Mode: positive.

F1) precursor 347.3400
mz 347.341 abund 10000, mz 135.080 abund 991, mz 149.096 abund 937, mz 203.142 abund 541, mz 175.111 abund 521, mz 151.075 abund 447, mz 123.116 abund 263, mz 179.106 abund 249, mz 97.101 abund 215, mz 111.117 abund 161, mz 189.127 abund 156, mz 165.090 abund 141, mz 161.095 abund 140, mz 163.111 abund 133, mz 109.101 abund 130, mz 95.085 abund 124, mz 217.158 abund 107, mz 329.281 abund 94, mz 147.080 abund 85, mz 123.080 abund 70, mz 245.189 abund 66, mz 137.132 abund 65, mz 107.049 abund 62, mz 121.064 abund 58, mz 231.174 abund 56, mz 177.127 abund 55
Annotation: Fragments with one fitting formula: 137.132 C10H17+, 123.116 C9H15+, 111.117 C8H15+, 109.101 C8H13+, 97.101 C7H13+, 95.085 C7H11+. Retention time: 36.7 min.

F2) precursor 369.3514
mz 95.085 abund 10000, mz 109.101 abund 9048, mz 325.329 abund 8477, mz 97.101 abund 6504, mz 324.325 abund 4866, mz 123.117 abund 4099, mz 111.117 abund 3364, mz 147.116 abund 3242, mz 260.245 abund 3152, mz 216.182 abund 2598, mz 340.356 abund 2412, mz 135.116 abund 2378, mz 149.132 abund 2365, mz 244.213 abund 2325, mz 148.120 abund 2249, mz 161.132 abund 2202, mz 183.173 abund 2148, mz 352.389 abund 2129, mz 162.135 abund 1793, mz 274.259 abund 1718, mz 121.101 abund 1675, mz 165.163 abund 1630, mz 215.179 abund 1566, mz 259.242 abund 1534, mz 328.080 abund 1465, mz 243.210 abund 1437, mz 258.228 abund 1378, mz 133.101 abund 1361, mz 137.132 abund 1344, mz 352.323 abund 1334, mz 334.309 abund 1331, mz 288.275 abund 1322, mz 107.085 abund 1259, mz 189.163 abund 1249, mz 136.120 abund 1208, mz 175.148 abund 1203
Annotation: Neutral losses: NH3 to 352.323. Fragments with one fitting formula: 165.163 C12H21+, 161.132 C12H17+, 149.132 C11H17+, 147.116 C11H15+, 137.132 C10H17+, 135.116 C10H15+, 133.101 C10H13+, 123.117 C9H15+, 121.101 C9H13+, 111.117 C8H15+, 109.101 C8H13+, 107.085 C8H11+, 97.101 C7H13+, 95.085 C7H11+. Retention time: 37.2 min.

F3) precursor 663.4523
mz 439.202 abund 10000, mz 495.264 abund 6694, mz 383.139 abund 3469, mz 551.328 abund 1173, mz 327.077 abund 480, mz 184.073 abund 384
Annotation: [M+H]+ of C42H63O4P; probably Tris(2,4-di-tert-butylphenyl)phosphate, CC(C)(C)c1ccc(OP(=O)(Oc2ccc(C(C)(C)C)cc2C(C)(C)C)Oc2ccc(C(C)(C)C)cc2C(C)(C)C)c(C(C)(C)C)c1 or a near isomer. Likely class: Organic phosphoric acids and derivatives. (p = 0.83). Retention time: 37.4 min.
Ranked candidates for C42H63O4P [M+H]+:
- Tris(2,4-di-tert-butylphenyl)phosphate, CC(C)(C)c1ccc(OP(=O)(Oc2ccc(C(C)(C)C)cc2C(C)(C)C)Oc2ccc(C(C)(C)C)cc2C(C)(C)C)c(C(C)(C)C)c1 (0.43)
- tris(3,5-ditert-butylphenyl) phosphate, CC(C)(C)c1cc(OP(=O)(Oc2cc(C(C)(C)C)cc(C(C)(C)C)c2)Oc2cc(C(C)(C)C)cc(C(C)(C)C)c2)cc(C(C)(C)C)c1 (0.03)
- not listed (0.54)
Peaks:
- 383.139 = C22H24O4P+
- 439.202 = C26H32O4P+
- 495.264 = C30H40O4P+ (loss of C12H24)
- 551.328 = C34H48O4P+ (loss of C8H16)

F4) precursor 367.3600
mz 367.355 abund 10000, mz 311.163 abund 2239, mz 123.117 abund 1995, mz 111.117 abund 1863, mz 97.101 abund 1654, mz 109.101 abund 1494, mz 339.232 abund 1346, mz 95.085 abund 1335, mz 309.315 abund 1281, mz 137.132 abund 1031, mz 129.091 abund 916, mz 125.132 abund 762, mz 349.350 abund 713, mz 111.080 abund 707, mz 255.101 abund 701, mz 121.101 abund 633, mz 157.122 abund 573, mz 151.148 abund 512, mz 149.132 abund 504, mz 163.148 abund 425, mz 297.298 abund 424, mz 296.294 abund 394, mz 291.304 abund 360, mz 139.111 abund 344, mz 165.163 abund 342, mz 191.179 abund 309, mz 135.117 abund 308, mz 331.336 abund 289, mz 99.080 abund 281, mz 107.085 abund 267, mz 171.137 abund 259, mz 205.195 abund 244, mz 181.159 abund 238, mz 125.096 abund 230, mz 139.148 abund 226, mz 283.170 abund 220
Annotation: Neutral losses: H2O to 349.350. Fragments with one fitting formula: 165.163 C12H21+, 163.148 C12H19+, 151.148 C11H19+, 149.132 C11H17+, 139.148 C10H19+, 137.132 C10H17+, 135.117 C10H15+, 125.132 C9H17+, 123.117 C9H15+, 121.101 C9H13+, 111.117 C8H15+, 109.101 C8H13+, 107.085 C8H11+, 97.101 C7H13+, 95.085 C7H11+. Retention time: 37.5 min.

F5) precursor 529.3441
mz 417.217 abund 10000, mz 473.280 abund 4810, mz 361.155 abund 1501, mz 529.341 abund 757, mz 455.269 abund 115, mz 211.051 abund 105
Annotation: Best ion formula, uncertain: C32H50O4P+. (p = 0.52). Retention time: 37.7 min.
Peaks:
- 361.155 = C20H26O4P+ (loss of C12H24)
- 417.217 = C24H34O4P+ (loss of C8H16)
- 473.280 = C28H42O4P+ (loss of C4H8)
- 529.341 = C32H50O4P+ (precursor)

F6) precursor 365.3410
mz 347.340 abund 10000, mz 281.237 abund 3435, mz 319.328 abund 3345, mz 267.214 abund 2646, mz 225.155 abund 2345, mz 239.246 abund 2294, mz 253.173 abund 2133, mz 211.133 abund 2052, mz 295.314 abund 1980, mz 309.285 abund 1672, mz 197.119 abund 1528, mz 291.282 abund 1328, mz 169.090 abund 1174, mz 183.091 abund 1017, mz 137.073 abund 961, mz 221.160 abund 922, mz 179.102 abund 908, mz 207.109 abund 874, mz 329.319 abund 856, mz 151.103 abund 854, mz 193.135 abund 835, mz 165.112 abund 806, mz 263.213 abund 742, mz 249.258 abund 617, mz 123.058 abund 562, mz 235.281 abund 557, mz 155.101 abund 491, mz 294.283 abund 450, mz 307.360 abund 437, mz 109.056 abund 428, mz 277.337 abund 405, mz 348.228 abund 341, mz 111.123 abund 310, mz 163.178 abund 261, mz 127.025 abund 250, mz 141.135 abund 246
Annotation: Ion formula C24H45O2+; adduct and structure open. This scan alone may not settle the call. Much of the strong signal is not assigned to this ion. Retention time: 38.2 min.

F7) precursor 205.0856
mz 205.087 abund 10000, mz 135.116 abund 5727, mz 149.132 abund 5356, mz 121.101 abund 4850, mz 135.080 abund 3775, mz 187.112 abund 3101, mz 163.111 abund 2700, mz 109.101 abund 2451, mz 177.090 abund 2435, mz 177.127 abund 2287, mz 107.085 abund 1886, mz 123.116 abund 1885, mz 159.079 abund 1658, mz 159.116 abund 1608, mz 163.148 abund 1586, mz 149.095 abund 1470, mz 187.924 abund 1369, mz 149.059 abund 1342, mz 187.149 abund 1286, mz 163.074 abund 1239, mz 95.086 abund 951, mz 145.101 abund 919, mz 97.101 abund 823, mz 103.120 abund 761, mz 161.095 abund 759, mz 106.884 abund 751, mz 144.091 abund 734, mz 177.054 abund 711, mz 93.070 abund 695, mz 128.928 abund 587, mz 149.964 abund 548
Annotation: Ion formula C12H13O3+; adduct and structure open. Retention time: 38.4 min.

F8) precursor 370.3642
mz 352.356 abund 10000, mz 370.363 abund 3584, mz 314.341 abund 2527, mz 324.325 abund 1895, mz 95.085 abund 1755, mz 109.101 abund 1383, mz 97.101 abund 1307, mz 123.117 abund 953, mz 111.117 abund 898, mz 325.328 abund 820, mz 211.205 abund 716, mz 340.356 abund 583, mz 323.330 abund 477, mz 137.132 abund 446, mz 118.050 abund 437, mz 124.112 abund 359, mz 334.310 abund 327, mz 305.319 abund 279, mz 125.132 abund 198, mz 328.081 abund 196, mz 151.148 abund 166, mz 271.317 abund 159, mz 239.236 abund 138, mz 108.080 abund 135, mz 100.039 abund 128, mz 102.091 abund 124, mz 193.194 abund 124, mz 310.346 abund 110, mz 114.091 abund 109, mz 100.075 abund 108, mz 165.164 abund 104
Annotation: Formula candidates: C23H48NO2+, score 0.88. If right, neutral C23H47NO2, [M+H]+. If C23H48NO2+: peaks explained: 352.356 C23H46NO+, 340.356 C22H46NO+, 324.325 C21H42NO+, 323.330 C22H43O+, 314.341 C20H44NO+, 211.205 C14H27O+, 137.132 C10H17+, 123.117 C9H15+, 111.117 C8H15+, 109.101 C8H13+, 97.101 C7H13+, 95.085 C7H11+. Retention time: 38.4 min.

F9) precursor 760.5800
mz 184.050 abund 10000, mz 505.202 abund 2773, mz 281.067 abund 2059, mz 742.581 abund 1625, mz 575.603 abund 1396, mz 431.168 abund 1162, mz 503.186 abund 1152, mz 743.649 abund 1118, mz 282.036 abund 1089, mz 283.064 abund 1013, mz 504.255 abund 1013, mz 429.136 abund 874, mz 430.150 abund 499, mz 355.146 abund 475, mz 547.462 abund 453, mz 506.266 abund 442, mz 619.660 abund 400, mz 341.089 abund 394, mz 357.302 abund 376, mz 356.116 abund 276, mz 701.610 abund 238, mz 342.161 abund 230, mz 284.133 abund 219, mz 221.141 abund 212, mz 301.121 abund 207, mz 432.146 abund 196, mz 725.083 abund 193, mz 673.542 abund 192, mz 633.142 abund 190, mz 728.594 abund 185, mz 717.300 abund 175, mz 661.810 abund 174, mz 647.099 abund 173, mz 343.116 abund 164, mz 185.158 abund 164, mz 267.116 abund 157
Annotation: A weak lead: PC 34:1, C42H82NO8P, [M+H]+. This scan alone may not settle the call. (p = 0.69). Retention time: 38.5 min.
Peaks:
- 282.036 = C8H13NO8P+

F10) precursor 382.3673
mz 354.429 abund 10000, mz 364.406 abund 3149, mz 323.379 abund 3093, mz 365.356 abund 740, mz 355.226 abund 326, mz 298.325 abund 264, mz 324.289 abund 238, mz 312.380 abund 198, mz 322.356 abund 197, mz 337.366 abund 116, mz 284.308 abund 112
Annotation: Ion formula C24H48NO2+; adduct and structure open. This scan alone may not settle the call. Much of the strong signal is not assigned to this ion. Retention time: 39.7 min.

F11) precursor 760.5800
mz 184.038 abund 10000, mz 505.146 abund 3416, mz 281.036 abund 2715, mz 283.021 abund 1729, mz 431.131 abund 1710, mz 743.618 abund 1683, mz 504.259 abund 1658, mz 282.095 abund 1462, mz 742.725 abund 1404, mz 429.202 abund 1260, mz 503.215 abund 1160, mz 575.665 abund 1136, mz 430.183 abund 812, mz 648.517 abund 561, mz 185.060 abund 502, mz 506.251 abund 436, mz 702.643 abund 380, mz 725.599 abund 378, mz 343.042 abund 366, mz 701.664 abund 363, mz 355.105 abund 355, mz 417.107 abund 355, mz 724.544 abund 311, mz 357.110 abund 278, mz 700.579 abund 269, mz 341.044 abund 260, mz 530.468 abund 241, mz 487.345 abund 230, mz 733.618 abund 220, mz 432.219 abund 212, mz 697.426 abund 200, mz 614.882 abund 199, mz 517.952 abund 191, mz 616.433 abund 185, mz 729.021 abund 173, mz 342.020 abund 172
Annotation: Best ion formula, uncertain: C42H83NO8P+. Retention time: 39.8 min.

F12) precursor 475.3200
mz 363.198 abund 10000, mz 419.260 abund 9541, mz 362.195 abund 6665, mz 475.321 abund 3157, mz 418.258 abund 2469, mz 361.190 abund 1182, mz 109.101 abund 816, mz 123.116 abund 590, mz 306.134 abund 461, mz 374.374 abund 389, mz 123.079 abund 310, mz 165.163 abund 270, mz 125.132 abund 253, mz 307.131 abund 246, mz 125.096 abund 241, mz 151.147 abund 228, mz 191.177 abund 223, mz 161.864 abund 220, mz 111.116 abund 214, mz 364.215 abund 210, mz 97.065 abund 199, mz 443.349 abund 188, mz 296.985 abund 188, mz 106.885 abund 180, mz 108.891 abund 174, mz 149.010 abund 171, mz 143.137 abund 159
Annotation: Neutral losses: C4H8 to 419.260. Fragments with one fitting formula: 109.101 C8H13+. Retention time: 39.8 min.

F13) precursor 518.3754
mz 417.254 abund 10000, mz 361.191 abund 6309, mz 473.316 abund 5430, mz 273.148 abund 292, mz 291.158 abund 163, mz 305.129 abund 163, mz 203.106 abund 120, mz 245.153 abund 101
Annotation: Neutral losses: C2H7N to 473.316. Formula candidates: C31H53NO3P+, score 0.10. Retention time: 40.2 min.

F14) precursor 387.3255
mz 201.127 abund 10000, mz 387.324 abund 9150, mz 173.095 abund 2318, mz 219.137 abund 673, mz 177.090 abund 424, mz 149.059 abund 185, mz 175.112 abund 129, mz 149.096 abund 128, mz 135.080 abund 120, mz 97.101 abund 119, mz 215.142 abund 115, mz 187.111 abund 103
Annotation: Best ion formula, uncertain: C26H43O2+. (p = 0.64). Retention time: 40.3 min.
Peaks:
- 173.095 = C12H13O+
- 177.090 = C11H13O2+
- 201.127 = C14H17O+ (loss of C12H26O)
- 219.137 = C14H19O2+ (loss of C12H24)
- 387.324 = C26H43O2+ (precursor)

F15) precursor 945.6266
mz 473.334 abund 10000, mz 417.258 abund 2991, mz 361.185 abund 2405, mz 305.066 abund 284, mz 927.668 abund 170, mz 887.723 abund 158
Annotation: Best ion formula, uncertain: C58H91O6P2+. This ion alone may not settle the call. (p = 0.61). Retention time: 40.3 min.
Peaks:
- 417.258 = C32H33+

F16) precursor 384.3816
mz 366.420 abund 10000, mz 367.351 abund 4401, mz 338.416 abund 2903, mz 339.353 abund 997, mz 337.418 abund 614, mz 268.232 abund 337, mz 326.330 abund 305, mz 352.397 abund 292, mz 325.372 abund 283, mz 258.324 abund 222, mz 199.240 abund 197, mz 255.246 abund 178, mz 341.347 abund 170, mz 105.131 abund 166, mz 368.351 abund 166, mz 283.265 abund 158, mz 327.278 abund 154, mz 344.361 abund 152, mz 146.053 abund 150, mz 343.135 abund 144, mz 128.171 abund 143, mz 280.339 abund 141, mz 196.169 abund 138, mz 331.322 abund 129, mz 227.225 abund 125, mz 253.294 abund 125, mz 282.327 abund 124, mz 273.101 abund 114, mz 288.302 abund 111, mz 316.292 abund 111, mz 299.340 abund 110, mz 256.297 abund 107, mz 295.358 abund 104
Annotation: Best ion formula, uncertain: C24H50NO2+. This scan alone may not settle the call. Retention time: 41.8 min.

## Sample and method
Source: Homo sapiens
Acquired on: LTQ Orbitrap Velos
This injection: time: 24 h; method: lipidomics LC-MS/MS, HSST3 column, positive mode; material: primary lung fibroblasts; treatment: icMERS-CoV infection
Study: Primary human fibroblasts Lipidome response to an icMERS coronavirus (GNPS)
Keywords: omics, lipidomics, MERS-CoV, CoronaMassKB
